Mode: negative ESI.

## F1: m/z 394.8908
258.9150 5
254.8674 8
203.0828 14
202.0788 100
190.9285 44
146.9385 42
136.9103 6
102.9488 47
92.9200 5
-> Likely inorganic or metal-containing ion. Confidence 0.80. tR 186 s. CE 40.

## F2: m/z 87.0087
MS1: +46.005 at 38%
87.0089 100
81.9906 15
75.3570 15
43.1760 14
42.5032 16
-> Tentative composition C3H3O3-. A better scan would help confirm this. tR 191 s. CE 40.

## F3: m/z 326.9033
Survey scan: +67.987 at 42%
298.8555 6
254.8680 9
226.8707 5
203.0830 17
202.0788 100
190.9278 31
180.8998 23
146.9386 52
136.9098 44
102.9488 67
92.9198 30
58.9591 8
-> Likely inorganic or metal-containing ion. Confidence 0.80. tR 182 s. CE 40.

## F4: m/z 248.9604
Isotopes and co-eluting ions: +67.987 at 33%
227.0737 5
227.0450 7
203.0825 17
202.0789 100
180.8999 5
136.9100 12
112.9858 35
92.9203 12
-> Likely inorganic or metal-containing ion. Confidence 0.80. tR 190 s. CE 40.

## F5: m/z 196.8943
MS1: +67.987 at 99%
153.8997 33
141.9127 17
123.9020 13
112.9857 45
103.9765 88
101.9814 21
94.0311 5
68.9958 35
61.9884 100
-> Likely inorganic or metal-containing ion. Confidence 0.80. tR 190 s. CE 40.

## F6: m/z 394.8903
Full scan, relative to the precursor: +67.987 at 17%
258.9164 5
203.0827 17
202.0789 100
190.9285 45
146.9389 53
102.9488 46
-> Likely inorganic or metal-containing ion. Confidence 0.80. tR 207 s. CE 40.

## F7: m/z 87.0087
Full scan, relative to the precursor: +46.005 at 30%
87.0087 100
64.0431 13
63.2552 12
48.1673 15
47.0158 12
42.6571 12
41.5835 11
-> Tentative composition C3H3O3-. A better scan would help confirm this. tR 186 s. CE 40.

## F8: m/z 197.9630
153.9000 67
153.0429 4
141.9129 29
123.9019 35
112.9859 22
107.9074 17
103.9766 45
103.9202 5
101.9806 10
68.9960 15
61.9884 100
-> Likely inorganic or metal-containing ion. Confidence 0.80. The spectrum may be mixed. tR 182 s. CE 40.

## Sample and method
Mass spectrometer: Thermo Orbitrap Exploris 240
Run type: pooled QC
Sample: tissue factor: Pooled Sample; chromatography: HILIC; Acquity BEH (50 mm length × 2.1 mm i.d. 1.7 µm particle size); material: Plant
Study: Untargeted analysis of Gastrolobium bilobum
Repository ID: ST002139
